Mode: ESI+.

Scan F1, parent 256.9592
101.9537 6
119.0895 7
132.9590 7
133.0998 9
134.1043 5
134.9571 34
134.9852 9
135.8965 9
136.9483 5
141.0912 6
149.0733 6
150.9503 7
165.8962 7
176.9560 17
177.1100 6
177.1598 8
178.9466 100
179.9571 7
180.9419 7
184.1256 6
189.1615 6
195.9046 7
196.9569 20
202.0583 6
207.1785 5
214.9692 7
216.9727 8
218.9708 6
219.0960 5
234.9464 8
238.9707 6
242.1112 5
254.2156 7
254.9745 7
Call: Likely inorganic or metal-containing ion. This scan alone may not settle the call. (p = 0.72). tR 65 s.

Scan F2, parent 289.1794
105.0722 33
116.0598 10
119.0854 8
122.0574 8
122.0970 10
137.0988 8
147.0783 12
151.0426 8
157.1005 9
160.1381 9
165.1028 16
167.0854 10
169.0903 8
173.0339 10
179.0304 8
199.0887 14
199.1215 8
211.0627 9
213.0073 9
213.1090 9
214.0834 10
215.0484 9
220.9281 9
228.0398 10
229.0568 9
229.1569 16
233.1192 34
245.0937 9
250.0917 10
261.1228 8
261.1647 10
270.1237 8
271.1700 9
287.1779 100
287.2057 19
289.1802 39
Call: Ion formula probably C18H25O3+. This scan alone may not settle the call. Much of the strong signal is not assigned to this ion. tR 171 s.

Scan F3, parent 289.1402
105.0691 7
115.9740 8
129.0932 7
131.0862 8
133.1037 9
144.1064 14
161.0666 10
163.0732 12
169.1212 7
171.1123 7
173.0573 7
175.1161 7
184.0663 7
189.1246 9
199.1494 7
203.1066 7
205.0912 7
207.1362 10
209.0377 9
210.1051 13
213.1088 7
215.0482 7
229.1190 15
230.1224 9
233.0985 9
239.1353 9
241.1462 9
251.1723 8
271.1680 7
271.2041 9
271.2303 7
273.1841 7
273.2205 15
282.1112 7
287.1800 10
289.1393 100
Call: Ion formula probably C15H22NaO4+. This spectrum alone may not be enough to confirm it. tR 183 s.

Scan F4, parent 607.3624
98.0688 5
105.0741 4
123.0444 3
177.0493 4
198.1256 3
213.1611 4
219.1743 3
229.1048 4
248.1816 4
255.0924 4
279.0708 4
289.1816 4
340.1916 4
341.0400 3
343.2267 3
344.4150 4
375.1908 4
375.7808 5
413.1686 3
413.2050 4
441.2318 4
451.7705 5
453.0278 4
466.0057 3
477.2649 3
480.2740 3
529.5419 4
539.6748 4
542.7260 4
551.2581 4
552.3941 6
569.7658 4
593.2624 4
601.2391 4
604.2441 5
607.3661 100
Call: Ion formula probably C28H56NaO12+. Another ion of the same compound would help confirm this. tR 205 s.

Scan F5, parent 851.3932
156.0792 6
207.0396 8 C12H8NaO2+
211.0162 6
251.0554 7
289.1205 6
309.2459 7 C19H33O3+
335.1517 7 C18H23O6+
345.2094 7 C21H29O4+
407.2389 9
431.3667 7
433.2155 7
435.2320 6
437.1944 100
438.1970 40
439.1990 18
441.2398 8
441.2691 8 C20H41O10+
442.2103 8
492.2459 8
493.3284 6
509.1505 9
509.2179 9
536.0142 7
565.1761 7 C30H29O11+
566.8475 6
571.9100 7
622.5899 7
669.2285 8
742.7023 7
764.8041 7
776.4062 8
812.9051 7
830.3101 7
847.4938 7
848.5254 6
848.8617 9
Call: Ion formula probably C48H60NaO12+. This scan alone may not settle the call. (p = 0.76). tR 225 s.

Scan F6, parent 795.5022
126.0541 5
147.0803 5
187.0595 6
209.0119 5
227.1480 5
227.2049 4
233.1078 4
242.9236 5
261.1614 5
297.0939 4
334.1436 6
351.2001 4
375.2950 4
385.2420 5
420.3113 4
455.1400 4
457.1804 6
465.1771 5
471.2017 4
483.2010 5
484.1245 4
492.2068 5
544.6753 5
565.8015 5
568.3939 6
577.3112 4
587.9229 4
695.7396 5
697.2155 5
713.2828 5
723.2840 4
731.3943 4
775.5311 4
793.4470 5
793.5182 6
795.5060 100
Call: Ion formula probably C38H76NaO15+. Another ion of the same compound would help confirm this. tR 350 s.

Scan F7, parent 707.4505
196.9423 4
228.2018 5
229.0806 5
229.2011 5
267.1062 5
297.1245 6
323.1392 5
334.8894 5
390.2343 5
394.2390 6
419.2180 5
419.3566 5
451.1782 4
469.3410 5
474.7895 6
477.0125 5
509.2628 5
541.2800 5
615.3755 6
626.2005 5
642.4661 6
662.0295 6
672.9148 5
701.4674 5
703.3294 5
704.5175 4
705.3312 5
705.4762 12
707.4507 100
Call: Ion formula probably C34H68NaO13+. Another ion of the same compound would help confirm this. tR 351 s.

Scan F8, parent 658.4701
117.0717 7
117.8828 7
131.0770 6
134.0882 7
226.9498 6
227.2006 100 C14H27O2+
228.2021 19
278.1337 6
322.0096 9
330.1496 7
382.4029 9 C25H52NO+
438.1973 7
439.2092 8
483.2117 10
488.8120 6
495.2465 7
496.2102 8
517.1528 6
523.2308 6
538.2096 6
540.2477 6
551.2341 7
555.2260 7
556.2402 9
568.2245 6
583.1303 6
583.2279 7
584.2148 6
639.2564 7
641.4473 11 C32H65O12+ loss of NH3
642.4337 7
655.2796 8
655.3209 6
655.7457 9
656.2679 13
658.4709 73 C32H68NO12+ precursor
Call: [M+NH4]+ of C32H64O12; a weak lead is CCCCCCCCCCCC(=O)OCCOCCOCCOCCOCCOCCOCCOCCOCCOCCO or something close to it. This scan alone may not settle the call. (p = 0.60). tR 355 s.
Possible structures for C32H64O12 [M+NH4]+ (probability): CCCCCCCCCCCC(=O)OCCOCCOCCOCCOCCOCCOCCOCCOCCOCCO (60%); other (40%)

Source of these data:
Source: Cyanobacteria
Instrument: maXis
Preparation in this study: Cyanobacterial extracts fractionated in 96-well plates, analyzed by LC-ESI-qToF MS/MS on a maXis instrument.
Method: LC-ESI-qToF MS/MS, maXis
Title: Cyanobacteria
